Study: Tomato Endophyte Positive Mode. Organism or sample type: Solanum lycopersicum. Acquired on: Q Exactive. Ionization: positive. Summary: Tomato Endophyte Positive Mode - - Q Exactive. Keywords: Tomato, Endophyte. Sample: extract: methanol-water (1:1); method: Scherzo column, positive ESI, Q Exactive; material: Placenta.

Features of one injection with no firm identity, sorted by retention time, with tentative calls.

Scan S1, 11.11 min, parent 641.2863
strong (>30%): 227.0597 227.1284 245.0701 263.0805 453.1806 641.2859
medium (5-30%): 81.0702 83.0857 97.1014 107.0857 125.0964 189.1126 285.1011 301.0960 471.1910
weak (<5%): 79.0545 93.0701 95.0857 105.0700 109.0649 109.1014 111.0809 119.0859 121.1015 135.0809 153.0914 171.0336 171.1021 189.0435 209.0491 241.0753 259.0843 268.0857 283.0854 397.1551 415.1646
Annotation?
Low-mass fragments fit 125.0964 C8H13O+, 107.0857 C8H11+, 97.1014 C7H13+, 83.0857 C6H11+, 81.0702 C6H9+. Candidate ion formulas, none certain: C28H51O12P2+ (100% of fragment height). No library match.

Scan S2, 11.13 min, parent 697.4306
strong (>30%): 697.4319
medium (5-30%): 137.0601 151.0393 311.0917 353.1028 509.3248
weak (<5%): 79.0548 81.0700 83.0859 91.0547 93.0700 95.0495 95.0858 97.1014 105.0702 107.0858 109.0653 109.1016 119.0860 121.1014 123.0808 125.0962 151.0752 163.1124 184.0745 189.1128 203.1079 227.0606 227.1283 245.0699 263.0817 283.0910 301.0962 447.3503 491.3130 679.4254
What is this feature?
Low-mass fragments fit 163.1124 C11H15O+, 125.0962 C8H13O+, 123.0808 C8H11O+, 121.1014 C9H13+, 119.0860 C9H11+, 109.1016 C8H13+, 109.0653 C7H9O+, 107.0858 C8H11+, 105.0702 C8H9+, 97.1014 C7H13+, 95.0858 C7H11+, 95.0495 C6H7O+, 93.0700 C7H9+, 91.0547 C7H7+, 83.0859 C6H11+, 81.0700 C6H9+, 79.0548 C6H7+. Formula: undetermined. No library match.

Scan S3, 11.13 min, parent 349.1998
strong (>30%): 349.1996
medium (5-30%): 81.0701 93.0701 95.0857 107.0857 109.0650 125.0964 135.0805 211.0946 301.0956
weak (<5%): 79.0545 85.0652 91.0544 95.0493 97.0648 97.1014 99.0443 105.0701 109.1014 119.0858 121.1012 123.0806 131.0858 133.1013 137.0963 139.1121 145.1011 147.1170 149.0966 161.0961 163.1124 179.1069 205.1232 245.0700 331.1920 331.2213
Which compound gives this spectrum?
Tentative composition C20H29O5+. Possibly formed in the source. Confidence 0.74.
Fragment ions: 79.0545 C6H7+; 81.0701 C6H9+; 85.0652 C5H9O+; 91.0544 C7H7+; 93.0701 C7H9+; 95.0493 C6H7O+; 95.0857 C7H11+; 97.0648 C6H9O+; 97.1014 C7H13+; 99.0443 C5H7O2+; 105.0701 C8H9+; 107.0857 C8H11+; 109.0650 C7H9O+; 109.1014 C8H13+; 119.0858 C9H11+; 121.1012 C9H13+; 123.0806 C8H11O+; 125.0964 C8H13O+; 131.0858 C10H11+; 133.1013 C10H13+; 135.0805 C9H11O+; 137.0963 C9H13O+; 139.1121 C9H15O+; 145.1011 C11H13+; 147.1170 C11H15+; 149.0966 C10H13O+; 161.0961 C11H13O+; 163.1124 C11H15O+; 179.1069 C11H15O2+; 205.1232 C13H17O2+; 331.1920 C20H27O4+ loss of H2O; 349.1996 precursor

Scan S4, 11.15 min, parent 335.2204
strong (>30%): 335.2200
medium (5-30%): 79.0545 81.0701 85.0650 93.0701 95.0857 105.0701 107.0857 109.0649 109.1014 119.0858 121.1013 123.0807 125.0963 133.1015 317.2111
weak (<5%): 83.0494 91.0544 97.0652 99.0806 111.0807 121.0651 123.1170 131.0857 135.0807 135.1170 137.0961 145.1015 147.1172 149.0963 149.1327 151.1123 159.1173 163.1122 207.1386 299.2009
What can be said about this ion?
C18H32NaO4+; most likely C18H32O4 as [M+Na]+. No structure assigned. Confidence 0.86.
Fragment ions: 79.0545 C6H7+; 81.0701 C6H9+; 83.0494 C5H7O+; 85.0650 C5H9O+; 91.0544 C7H7+; 93.0701 C7H9+; 95.0857 C7H11+; 97.0652 C6H9O+; 99.0806 C6H11O+; 105.0701 C8H9+; 107.0857 C8H11+; 109.0649 C7H9O+; 109.1014 C8H13+; 111.0807 C7H11O+; 119.0858 C9H11+; 121.0651 C8H9O+; 121.1013 C9H13+; 123.0807 C8H11O+; 123.1170 C9H15+; 125.0963 C8H13O+; 131.0857 C10H11+; 133.1015 C10H13+; 135.0807 C9H11O+; 135.1170 C10H15+; 137.0961 C9H13O+; 145.1015 C11H13+; 147.1172 C11H15+; 149.0963 C10H13O+; 149.1327 C11H17+; 151.1123 C10H15O+; 159.1173 C12H15+; 163.1122 C11H15O+; 207.1386 C13H19O2+; 335.2200 precursor

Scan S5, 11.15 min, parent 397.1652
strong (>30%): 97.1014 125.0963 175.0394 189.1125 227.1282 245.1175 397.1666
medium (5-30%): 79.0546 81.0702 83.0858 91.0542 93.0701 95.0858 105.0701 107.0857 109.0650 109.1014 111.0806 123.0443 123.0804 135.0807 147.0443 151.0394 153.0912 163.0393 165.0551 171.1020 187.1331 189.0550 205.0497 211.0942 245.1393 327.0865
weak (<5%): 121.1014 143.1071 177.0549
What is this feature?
Tentative composition C23H25O6+. Confidence 0.56.
Fragment ions: 79.0546 C6H7+; 81.0702 C6H9+; 83.0858 C6H11+; 91.0542 C7H7+; 93.0701 C7H9+; 95.0858 C7H11+; 97.1014 C7H13+; 105.0701 C8H9+; 107.0857 C8H11+; 109.0650 C7H9O+; 109.1014 C8H13+; 111.0806 C7H11O+; 121.1014 C9H13+; 123.0443 C7H7O2+; 123.0804 C8H11O+; 125.0963 C8H13O+; 135.0807 C9H11O+; 143.1071 C8H15O2+; 147.0443 C9H7O2+; 151.0394 C8H7O3+; 153.0912 C9H13O2+; 163.0393 C9H7O3+; 165.0551 C9H9O3+; 171.1020 C9H15O3+; 175.0394 C10H7O3+; 177.0549 C10H9O3+; 189.0550 C11H9O3+; 189.1125 C9H17O4+; 205.0497 C11H9O4+; 227.1282 C12H19O4+; 245.1175 C15H17O3+; 327.0865 C18H15O6+ loss of C5H10; 397.1666 precursor

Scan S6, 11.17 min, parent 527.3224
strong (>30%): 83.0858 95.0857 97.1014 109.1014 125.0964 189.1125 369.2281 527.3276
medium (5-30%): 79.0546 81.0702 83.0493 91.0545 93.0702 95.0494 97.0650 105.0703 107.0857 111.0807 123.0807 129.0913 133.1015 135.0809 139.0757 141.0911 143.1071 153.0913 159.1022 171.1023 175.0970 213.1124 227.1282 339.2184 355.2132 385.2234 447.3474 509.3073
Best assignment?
Candidate ion formulas, none certain: C28H47O9+ (100% of fragment height). Under C28H47O9+: fragments: 385.2234 C20H33O7+, 369.2281 C20H33O6+, 355.2132 C19H31O6+, 339.2184 C19H31O5+, 227.1282 C12H19O4+, 213.1124 C11H17O4+, 189.1125 C9H17O4+, 175.0970 C8H15O4+, 171.1023 C9H15O3+, 159.1022 C8H15O3+, 153.0913 C9H13O2+, 143.1071 C8H15O2+, 141.0911 C8H13O2+, 139.0757 C8H11O2+, 135.0809 C9H11O+, 133.1015 C10H13+, 129.0913 C7H13O2+, 125.0964 C8H13O+, 123.0807 C8H11O+, 111.0807 C7H11O+, 109.1014 C8H13+, 107.0857 C8H11+, 105.0703 C8H9+, 97.1014 C7H13+, 97.0650 C6H9O+, 95.0857 C7H11+, 95.0494 C6H7O+, 93.0702 C7H9+, 91.0545 C7H7+, 83.0858 C6H11+, 83.0493 C5H7O+, 81.0702 C6H9+, 79.0546 C6H7+. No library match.

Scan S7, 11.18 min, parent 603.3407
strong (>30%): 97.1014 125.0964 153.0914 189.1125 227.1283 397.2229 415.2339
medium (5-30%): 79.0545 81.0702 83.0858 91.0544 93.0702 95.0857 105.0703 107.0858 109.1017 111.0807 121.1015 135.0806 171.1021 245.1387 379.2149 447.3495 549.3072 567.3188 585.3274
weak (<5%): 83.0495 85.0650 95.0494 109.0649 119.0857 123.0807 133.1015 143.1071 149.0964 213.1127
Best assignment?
Tentative composition C30H51O12+.
Fragment ions: 79.0545 C6H7+; 81.0702 C6H9+; 83.0495 C5H7O+; 83.0858 C6H11+; 91.0544 C7H7+; 93.0702 C7H9+; 95.0494 C6H7O+; 95.0857 C7H11+; 97.1014 C7H13+; 105.0703 C8H9+; 107.0858 C8H11+; 109.1017 C8H13+; 111.0807 C7H11O+; 119.0857 C9H11+; 121.1015 C9H13+; 123.0807 C8H11O+; 125.0964 C8H13O+; 135.0806 C9H11O+; 143.1071 C8H15O2+; 149.0964 C10H13O+; 153.0914 C9H13O2+; 171.1021 C9H15O3+; 189.1125 C9H17O4+; 227.1283 C12H19O4+; 245.1387 C12H21O5+; 397.2229 C21H33O7+; 415.2339 C21H35O8+; 447.3495 C28H47O4+; 549.3072 C30H45O9+ loss of 3 H2O; 567.3188 C30H47O10+ loss of 2 H2O; 585.3274 C30H49O11+ loss of H2O

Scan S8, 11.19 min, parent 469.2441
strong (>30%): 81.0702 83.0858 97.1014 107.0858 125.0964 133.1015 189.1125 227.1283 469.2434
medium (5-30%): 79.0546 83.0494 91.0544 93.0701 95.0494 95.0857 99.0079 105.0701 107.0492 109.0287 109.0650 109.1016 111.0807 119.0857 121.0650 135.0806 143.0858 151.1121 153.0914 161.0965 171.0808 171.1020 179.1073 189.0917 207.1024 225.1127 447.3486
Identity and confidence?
Tentative composition C24H37O9+. Confidence 0.57.
Fragment ions: 79.0546 C6H7+; 81.0702 C6H9+; 83.0494 C5H7O+; 83.0858 C6H11+; 91.0544 C7H7+; 93.0701 C7H9+; 95.0494 C6H7O+; 95.0857 C7H11+; 97.1014 C7H13+; 99.0079 C4H3O3+; 105.0701 C8H9+; 107.0492 C7H7O+; 107.0858 C8H11+; 109.0287 C6H5O2+; 109.0650 C7H9O+; 109.1016 C8H13+; 111.0807 C7H11O+; 119.0857 C9H11+; 121.0650 C8H9O+; 125.0964 C8H13O+; 133.1015 C10H13+; 135.0806 C9H11O+; 143.0858 C11H11+; 151.1121 C10H15O+; 153.0914 C9H13O2+; 161.0965 C11H13O+; 171.0808 C12H11O+; 171.1020 C9H15O3+; 179.1073 C11H15O2+; 189.0917 C12H13O2+; 189.1125 C9H17O4+; 207.1024 C12H15O3+; 225.1127 C12H17O4+; 227.1283 C12H19O4+; 469.2434 precursor

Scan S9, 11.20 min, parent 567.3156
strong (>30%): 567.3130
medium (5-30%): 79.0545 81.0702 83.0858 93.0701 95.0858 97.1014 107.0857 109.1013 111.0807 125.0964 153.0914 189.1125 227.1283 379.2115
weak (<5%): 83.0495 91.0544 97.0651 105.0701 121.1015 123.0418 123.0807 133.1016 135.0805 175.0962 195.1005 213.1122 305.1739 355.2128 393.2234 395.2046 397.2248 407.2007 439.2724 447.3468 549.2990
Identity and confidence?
Low-mass fragments fit 135.0805 C9H11O+, 133.1016 C10H13+, 125.0964 C8H13O+, 123.0807 C8H11O+, 121.1015 C9H13+, 111.0807 C7H11O+, 109.1013 C8H13+, 107.0857 C8H11+, 105.0701 C8H9+, 97.1014 C7H13+, 97.0651 C6H9O+, 95.0858 C7H11+, 93.0701 C7H9+, 91.0544 C7H7+, 83.0858 C6H11+, 83.0495 C5H7O+, 81.0702 C6H9+, 79.0545 C6H7+. Candidate ion formulas, none certain: C30H47O10+ (93% of fragment height). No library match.

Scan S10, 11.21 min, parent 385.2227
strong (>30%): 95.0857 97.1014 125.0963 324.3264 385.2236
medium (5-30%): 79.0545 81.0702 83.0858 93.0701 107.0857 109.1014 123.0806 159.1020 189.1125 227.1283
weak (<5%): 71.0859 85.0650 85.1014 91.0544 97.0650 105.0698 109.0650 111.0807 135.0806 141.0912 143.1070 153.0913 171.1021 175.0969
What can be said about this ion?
Low-mass fragments fit 159.1020 C8H15O3+, 125.0963 C8H13O+, 123.0806 C8H11O+, 109.1014 C8H13+, 107.0857 C8H11+, 97.1014 C7H13+, 95.0857 C7H11+, 93.0701 C7H9+, 83.0858 C6H11+, 81.0702 C6H9+, 79.0545 C6H7+. Formula: undetermined. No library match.

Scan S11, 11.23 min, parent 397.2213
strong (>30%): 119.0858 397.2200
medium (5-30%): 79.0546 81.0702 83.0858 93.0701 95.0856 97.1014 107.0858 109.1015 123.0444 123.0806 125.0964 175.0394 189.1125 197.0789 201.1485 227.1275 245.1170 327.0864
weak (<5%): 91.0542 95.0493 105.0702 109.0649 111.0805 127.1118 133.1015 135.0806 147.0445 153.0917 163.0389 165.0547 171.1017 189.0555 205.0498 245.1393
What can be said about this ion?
Low-mass fragments fit 153.0917 C9H13O2+, 135.0806 C9H11O+, 133.1015 C10H13+, 127.1118 C8H15O+, 125.0964 C8H13O+, 123.0806 C8H11O+, 123.0444 C7H7O2+, 119.0858 C9H11+, 111.0805 C7H11O+, 109.1015 C8H13+, 109.0649 C7H9O+, 107.0858 C8H11+, 105.0702 C8H9+, 97.1014 C7H13+, 95.0856 C7H11+, 95.0493 C6H7O+, 93.0701 C7H9+, 91.0542 C7H7+, 83.0858 C6H11+, 81.0702 C6H9+, 79.0546 C6H7+. Candidate ion formulas, none certain: C21H33O7+ (85% of fragment height). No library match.

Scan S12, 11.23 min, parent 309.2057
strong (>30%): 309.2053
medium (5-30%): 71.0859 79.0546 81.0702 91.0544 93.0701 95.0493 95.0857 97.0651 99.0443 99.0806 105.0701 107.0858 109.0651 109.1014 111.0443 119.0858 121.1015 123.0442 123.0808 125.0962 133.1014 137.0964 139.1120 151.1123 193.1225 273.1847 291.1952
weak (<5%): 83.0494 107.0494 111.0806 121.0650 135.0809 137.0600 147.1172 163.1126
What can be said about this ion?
Tentatively the lipid FA 18:4;O2 (C18H28O4, [M+H]+). Confidence 0.57.
Fragment ions: 71.0859 C5H11+; 79.0546 C6H7+; 81.0702 C6H9+; 83.0494 C5H7O+; 91.0544 C7H7+; 93.0701 C7H9+; 95.0493 C6H7O+; 95.0857 C7H11+; 97.0651 C6H9O+; 99.0443 C5H7O2+; 99.0806 C6H11O+; 105.0701 C8H9+; 107.0494 C7H7O+; 107.0858 C8H11+; 109.0651 C7H9O+; 109.1014 C8H13+; 111.0443 C6H7O2+; 111.0806 C7H11O+; 119.0858 C9H11+; 121.0650 C8H9O+; 121.1015 C9H13+; 123.0442 C7H7O2+; 123.0808 C8H11O+; 125.0962 C8H13O+; 133.1014 C10H13+; 135.0809 C9H11O+; 137.0600 C8H9O2+; 137.0964 C9H13O+; 139.1120 C9H15O+; 147.1172 C11H15+; 151.1123 C10H15O+; 163.1126 C11H15O+; 193.1225 C12H17O2+; 273.1847 C18H25O2+ loss of 2 H2O; 291.1952 C18H27O3+ loss of H2O; 309.2053 precursor

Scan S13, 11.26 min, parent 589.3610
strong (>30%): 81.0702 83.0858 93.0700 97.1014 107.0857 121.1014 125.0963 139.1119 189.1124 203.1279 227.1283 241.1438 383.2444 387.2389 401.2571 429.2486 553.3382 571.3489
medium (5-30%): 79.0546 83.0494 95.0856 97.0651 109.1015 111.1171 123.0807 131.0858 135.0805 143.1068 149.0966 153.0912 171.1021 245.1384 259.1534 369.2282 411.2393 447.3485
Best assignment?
Tentative composition C30H53O11+.
Fragment ions: 79.0546 C6H7+; 81.0702 C6H9+; 83.0494 C5H7O+; 83.0858 C6H11+; 93.0700 C7H9+; 95.0856 C7H11+; 97.0651 C6H9O+; 97.1014 C7H13+; 107.0857 C8H11+; 109.1015 C8H13+; 111.1171 C8H15+; 121.1014 C9H13+; 123.0807 C8H11O+; 125.0963 C8H13O+; 131.0858 C10H11+; 135.0805 C9H11O+; 139.1119 C9H15O+; 143.1068 C8H15O2+; 149.0966 C10H13O+; 153.0912 C9H13O2+; 171.1021 C9H15O3+; 189.1124 C9H17O4+; 203.1279 C10H19O4+; 227.1283 C12H19O4+; 241.1438 C13H21O4+; 245.1384 C12H21O5+; 259.1534 C13H23O5+; 369.2282 C20H33O6+; 383.2444 C21H35O6+; 387.2389 C20H35O7+; 411.2393 C22H35O7+; 429.2486 C22H37O8+; 447.3485 C28H47O4+; 553.3382 C30H49O9+ loss of 2 H2O; 571.3489 C30H51O10+ loss of H2O

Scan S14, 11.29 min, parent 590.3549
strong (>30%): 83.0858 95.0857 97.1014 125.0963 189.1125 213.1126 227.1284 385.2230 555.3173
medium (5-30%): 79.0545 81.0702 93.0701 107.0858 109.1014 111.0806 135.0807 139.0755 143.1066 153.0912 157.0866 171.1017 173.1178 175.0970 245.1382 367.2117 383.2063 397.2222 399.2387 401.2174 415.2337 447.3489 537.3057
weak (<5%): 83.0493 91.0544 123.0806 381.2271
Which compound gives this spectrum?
Mass differences fit H2O + NH3 to 555.3173. Candidate ion formulas, none certain: C29H52NO11+ (100% of fragment height). Under C29H52NO11+: peaks explained: 555.3173 C29H47O10+, 537.3057 C29H45O9+, 447.3489 C28H47O4+, 415.2337 C21H35O8+, 401.2174 C20H33O8+, 399.2387 C21H35O7+, 397.2222 C21H33O7+, 385.2230 C20H33O7+, 383.2063 C20H31O7+, 381.2271 C21H33O6+, 367.2117 C20H31O6+, 245.1382 C12H21O5+, 227.1284 C12H19O4+, 213.1126 C11H17O4+, 189.1125 C9H17O4+, 175.0970 C8H15O4+, 173.1178 C9H17O3+, 171.1017 C9H15O3+, 157.0866 C8H13O3+, 153.0912 C9H13O2+, 143.1066 C8H15O2+, 139.0755 C8H11O2+, 135.0807 C9H11O+, 125.0963 C8H13O+, 123.0806 C8H11O+, 111.0806 C7H11O+, 109.1014 C8H13+, 107.0858 C8H11+, 97.1014 C7H13+, 95.0857 C7H11+, 93.0701 C7H9+, 91.0544 C7H7+, 83.0858 C6H11+, 81.0702 C6H9+, 79.0545 C6H7+. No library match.

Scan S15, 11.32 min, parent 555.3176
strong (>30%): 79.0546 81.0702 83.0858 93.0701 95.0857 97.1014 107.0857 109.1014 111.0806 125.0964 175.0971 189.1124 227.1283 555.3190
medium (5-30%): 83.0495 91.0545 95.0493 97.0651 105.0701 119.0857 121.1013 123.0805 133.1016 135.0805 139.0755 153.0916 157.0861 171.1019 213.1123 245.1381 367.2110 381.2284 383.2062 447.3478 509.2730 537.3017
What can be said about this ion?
Tentative composition C30H43N4O6+. Another ion of the same compound would help confirm this. Confidence 0.72.
Fragment ions: 79.0546 C6H7+; 81.0702 C6H9+; 83.0495 C5H7O+; 83.0858 C6H11+; 91.0545 C7H7+; 93.0701 C7H9+; 95.0493 C6H7O+; 95.0857 C7H11+; 97.0651 C6H9O+; 97.1014 C7H13+; 105.0701 C8H9+; 107.0857 C8H11+; 109.1014 C8H13+; 111.0806 C7H11O+; 119.0857 C9H11+; 121.1013 C9H13+; 123.0805 C8H11O+; 125.0964 C8H13O+; 133.1016 C10H13+; 135.0805 C9H11O+; 139.0755 C8H11O2+; 153.0916 C9H13O2+; 157.0861 C8H13O3+; 171.1019 C9H15O3+; 175.0971 C8H15O4+; 189.1124 C9H17O4+; 213.1123 C11H17O4+; 227.1283 C12H19O4+; 245.1381 C12H21O5+; 383.2062 C18H29N3O6+•; 555.3190 precursor

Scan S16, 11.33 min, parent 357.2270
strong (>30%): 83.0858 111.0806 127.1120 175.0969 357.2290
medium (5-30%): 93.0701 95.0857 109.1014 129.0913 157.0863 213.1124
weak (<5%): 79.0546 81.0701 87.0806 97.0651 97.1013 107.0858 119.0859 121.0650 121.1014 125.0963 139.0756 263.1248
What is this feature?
C19H33O6+; most likely C19H32O6 as [M+H]+. No structure assigned. A better scan would help confirm this. Confidence 0.71.
Fragment ions: 81.0701 C6H9+; 83.0858 C6H11+; 93.0701 C7H9+; 95.0857 C7H11+; 109.1014 C8H13+; 111.0806 C7H11O+; 127.1120 C8H15O+; 129.0913 C7H13O2+; 139.0756 C8H11O2+; 157.0863 C8H13O3+; 175.0969 C8H15O4+; 213.1124 C11H17O4+; 357.2290 precursor
